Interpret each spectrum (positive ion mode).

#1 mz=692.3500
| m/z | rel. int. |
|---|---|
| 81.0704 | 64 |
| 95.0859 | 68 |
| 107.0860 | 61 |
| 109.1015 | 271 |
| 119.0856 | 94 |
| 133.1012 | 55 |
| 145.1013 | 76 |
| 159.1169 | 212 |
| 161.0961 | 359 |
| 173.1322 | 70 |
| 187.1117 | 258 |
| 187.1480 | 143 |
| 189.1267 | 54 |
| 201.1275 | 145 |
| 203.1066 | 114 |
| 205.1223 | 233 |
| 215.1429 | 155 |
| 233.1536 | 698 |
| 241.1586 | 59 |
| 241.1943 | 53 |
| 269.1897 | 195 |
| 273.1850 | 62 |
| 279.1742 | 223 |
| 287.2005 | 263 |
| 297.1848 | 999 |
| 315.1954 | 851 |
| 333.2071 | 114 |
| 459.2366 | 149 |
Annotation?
Best ion formula, uncertain: C32H54NO15+. (p = 0.69). Elutes at 311 s.
Peak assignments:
333.2071 = C20H29O4+
315.1954 = C20H27O3+
297.1848 = C20H25O2+
287.2005 = C19H27O2+
279.1742 = C20H23O+
273.1850 = C18H25O2+
269.1897 = C19H25O+
241.1586 = C17H21O+
233.1536 = C15H21O2+
215.1429 = C15H19O+
205.1223 = C13H17O2+
203.1066 = C13H15O2+
201.1275 = C14H17O+
189.1267 = C13H17O+
187.1480 = C14H19+
187.1117 = C13H15O+
173.1322 = C13H17+
161.0961 = C11H13O+
159.1169 = C12H15+
145.1013 = C11H13+
133.1012 = C10H13+
119.0856 = C9H11+
109.1015 = C8H13+
107.0860 = C8H11+
95.0859 = C7H11+
81.0704 = C6H9+

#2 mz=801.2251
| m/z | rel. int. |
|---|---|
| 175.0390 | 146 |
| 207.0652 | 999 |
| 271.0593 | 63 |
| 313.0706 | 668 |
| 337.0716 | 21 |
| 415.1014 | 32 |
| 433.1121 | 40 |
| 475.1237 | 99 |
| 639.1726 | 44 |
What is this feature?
Tentatively 6'''-O-Sinapoylsaponarin, COc1cc(C=CC(=O)OCC2OC(Oc3cc4oc(-c5ccc(O)cc5)cc(=O)c4c(O)c3C3OC(CO)C(O)C(O)C3O)C(O)C(O)C2O)cc(OC)c1O or a related isomer (C38H40O19, [M+H]+). Likely class: Flavonoids. (p = 0.52). Elutes at 314 s.
Peak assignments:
639.1726 = C32H31O14+
475.1237 = C23H23O11+
433.1121 = C21H21O10+
313.0706 = C17H13O6+
207.0652 = C11H11O4+
175.0390 = C10H7O3+
Candidates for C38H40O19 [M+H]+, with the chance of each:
6'''-O-Sinapoylsaponarin, COc1cc(C=CC(=O)OCC2OC(Oc3cc4oc(-c5ccc(O)cc5)cc(=O)c4c(O)c3C3OC(CO)C(O)C(O)C3O)C(O)C(O)C2O)cc(OC)c1O: 10%
2''-O-(6-sinapoylglucosyl)isovitexin, COc1cc(C=CC(=O)OCC2OC(OC3C(c4c(O)cc5oc(-c6ccc(O)cc6)cc(=O)c5c4O)OC(CO)C(O)C3O)C(O)C(O)C2O)cc(OC)c1O: 7%
not listed: 83%

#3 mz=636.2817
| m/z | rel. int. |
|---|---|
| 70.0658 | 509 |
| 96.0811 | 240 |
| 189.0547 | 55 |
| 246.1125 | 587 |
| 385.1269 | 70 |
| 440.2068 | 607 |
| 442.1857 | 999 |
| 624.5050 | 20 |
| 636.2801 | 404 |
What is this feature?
Best ion formula, uncertain: C26H47NNaO15+. Another ion of the same compound would help confirm this. Elutes at 315 s.

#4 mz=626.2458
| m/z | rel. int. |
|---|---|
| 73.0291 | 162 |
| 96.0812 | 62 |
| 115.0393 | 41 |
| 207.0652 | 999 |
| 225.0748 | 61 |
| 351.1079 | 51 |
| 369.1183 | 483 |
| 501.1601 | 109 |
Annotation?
Best ion formula, uncertain: C29H40NO14+. (p = 0.50). Elutes at 315 s.
Peak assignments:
501.1601 = C22H29O13+
369.1183 = C17H21O9+
351.1079 = C17H19O8+
207.0652 = C11H11O4+
115.0393 = C5H7O3+
73.0291 = C3H5O2+

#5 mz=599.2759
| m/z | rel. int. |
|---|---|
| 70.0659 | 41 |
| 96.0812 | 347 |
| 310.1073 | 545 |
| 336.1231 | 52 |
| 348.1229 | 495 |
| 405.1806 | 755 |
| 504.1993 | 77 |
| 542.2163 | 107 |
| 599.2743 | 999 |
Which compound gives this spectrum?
Low-mass fragments fit 96.0812 C6H10N+. Formula candidates: C35H39N2O7+ (81% of fragment height). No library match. Elutes at 319 s.

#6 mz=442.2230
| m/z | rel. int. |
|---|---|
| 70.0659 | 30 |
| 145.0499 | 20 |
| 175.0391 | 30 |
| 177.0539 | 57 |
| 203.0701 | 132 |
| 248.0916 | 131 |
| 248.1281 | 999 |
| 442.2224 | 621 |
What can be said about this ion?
Best ion formula, uncertain: C25H32NO6+. (p = 0.76). Elutes at 320 s.
Peak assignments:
442.2224 = precursor
248.1281 = C14H18NO3+
248.0916 = C13H14NO4+
203.0701 = C12H11O3+
177.0539 = C10H9O3+
Candidates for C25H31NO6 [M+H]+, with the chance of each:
COc1ccc(OC(C)(C)C2OCC(CC=CCCC(=O)O)C(c3cccnc3)O2)cc1: 10%
COc1ccccc1OC(C)(C)C1OCC(CC=CCCC(=O)O)C(c2cccnc2)O1: 4%
not listed: 86%

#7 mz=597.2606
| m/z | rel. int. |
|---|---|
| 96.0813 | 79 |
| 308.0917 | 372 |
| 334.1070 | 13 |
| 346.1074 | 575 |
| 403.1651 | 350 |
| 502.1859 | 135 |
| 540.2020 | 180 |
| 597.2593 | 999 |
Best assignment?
Low-mass fragments fit 96.0813 C6H10N+. Formula candidates: C35H37N2O7+ (95% of fragment height). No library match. Elutes at 321 s.

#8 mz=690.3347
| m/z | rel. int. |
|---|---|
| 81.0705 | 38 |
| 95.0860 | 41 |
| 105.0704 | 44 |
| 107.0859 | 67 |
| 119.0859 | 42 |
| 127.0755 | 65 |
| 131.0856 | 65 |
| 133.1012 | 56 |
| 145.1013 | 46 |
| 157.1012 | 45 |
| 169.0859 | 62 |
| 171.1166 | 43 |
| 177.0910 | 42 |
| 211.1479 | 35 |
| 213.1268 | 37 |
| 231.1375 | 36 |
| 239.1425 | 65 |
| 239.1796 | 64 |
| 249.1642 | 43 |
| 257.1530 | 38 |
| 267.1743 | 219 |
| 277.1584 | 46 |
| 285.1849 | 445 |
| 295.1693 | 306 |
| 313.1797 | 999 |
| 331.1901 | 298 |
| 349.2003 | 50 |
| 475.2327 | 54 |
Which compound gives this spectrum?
Best ion formula, uncertain: C32H52NO15+. Another ion of the same compound would help confirm this. (p = 0.88). Elutes at 323 s.
Peak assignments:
349.2003 = C20H29O5+
331.1901 = C20H27O4+
313.1797 = C20H25O3+
295.1693 = C20H23O2+
285.1849 = C19H25O2+
277.1584 = C20H21O+
267.1743 = C19H23O+
249.1642 = C19H21+
239.1796 = C18H23+
239.1425 = C17H19O+
177.0910 = C11H13O2+
171.1166 = C13H15+
169.0859 = C9H13O3+
157.1012 = C12H13+
145.1013 = C11H13+
133.1012 = C10H13+
131.0856 = C10H11+
127.0755 = C7H11O2+
119.0859 = C9H11+
107.0859 = C8H11+
105.0704 = C8H9+
95.0860 = C7H11+

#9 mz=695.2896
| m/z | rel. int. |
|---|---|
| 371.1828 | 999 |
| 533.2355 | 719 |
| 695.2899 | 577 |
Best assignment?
C32H48NaO15+; most likely C32H48O15 as [M+Na]+. No structure assigned. Likely class: Prenol lipids. (p = 0.78). Elutes at 323 s.
Peak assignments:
695.2899 = precursor
533.2355 = C26H38NaO10+
371.1828 = C20H28NaO5+

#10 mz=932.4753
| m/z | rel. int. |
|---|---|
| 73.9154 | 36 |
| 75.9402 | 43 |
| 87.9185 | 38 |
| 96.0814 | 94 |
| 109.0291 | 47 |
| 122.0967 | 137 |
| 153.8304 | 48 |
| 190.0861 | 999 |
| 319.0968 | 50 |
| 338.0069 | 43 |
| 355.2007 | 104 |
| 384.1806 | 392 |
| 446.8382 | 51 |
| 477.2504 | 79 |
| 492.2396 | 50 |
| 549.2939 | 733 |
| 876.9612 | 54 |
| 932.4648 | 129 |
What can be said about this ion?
Low-mass fragments fit 122.0967 C8H12N+, 96.0814 C6H10N+. No confident formula. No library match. Elutes at 325 s.

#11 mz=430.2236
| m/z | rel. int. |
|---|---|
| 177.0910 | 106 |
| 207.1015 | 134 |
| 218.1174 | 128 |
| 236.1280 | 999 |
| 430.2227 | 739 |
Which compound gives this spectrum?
Formula candidates: C24H32NO6+ (95% of fragment height). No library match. Elutes at 325 s.

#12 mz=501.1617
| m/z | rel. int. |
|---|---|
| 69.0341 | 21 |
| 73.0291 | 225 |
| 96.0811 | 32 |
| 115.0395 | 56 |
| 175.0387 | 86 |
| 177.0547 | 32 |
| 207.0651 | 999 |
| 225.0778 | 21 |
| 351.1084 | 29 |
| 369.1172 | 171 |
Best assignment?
Best ion formula, uncertain: C22H29O13+. (p = 0.70). Elutes at 326 s.
Peak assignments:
207.0651 = C11H11O4+
175.0387 = C10H7O3+
115.0395 = C5H7O3+
73.0291 = C3H5O2+
Candidates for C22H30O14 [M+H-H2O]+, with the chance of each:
COc1cc(C=CC(=O)O)cc(OC)c1OC1OC(CO)C(O)C(O)C1OC1OCC(O)(CO)C1O (in silico): 8%
COc1cc(C=CC(=O)O)cc(OC)c1OC1OC(COC2OCC(O)(CO)C2O)C(O)C(O)C1O (in silico): 6%
not listed: 86%

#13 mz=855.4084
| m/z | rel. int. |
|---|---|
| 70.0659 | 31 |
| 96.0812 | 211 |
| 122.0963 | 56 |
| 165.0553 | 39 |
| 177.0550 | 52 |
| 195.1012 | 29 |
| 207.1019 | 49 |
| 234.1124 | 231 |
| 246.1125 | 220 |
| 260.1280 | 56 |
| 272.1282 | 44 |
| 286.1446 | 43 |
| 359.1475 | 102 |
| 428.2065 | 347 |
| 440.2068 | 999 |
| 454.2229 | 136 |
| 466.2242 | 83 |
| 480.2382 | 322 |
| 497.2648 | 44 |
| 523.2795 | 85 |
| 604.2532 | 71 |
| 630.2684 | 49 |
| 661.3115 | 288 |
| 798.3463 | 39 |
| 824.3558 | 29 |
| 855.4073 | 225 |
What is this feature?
Low-mass fragments fit 122.0963 C8H12N+, 96.0812 C6H10N+. No confident formula. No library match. Elutes at 327 s.

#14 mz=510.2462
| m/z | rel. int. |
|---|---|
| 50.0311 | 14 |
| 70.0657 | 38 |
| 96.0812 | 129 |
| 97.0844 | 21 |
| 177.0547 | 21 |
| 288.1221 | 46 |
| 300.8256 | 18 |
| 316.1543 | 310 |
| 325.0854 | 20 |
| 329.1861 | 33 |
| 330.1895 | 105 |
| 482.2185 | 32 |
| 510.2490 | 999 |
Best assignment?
Low-mass fragments fit 96.0812 C6H10N+, 70.0657 C4H8N+. No confident formula. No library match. Elutes at 329 s.

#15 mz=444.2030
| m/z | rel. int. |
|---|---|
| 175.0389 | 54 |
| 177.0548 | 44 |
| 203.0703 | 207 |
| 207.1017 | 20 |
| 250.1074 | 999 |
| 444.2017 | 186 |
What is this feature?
C24H30NO7+; most likely C24H29NO7 as [M+H]+. No structure assigned. This scan alone may not settle the call. (p = 0.71). Elutes at 330 s.
Peak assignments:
444.2017 = precursor
250.1074 = C13H16NO4+
203.0703 = C12H11O3+
177.0548 = C10H9O3+
175.0389 = C10H7O3+

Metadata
Organism: Areca catechu
MS platform: Orbitrap Fusion
Study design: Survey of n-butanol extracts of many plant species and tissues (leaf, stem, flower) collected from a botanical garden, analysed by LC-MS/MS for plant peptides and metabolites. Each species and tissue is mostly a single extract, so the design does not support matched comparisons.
Material: leaf
Setting: botanical garden, adult live plants
Study: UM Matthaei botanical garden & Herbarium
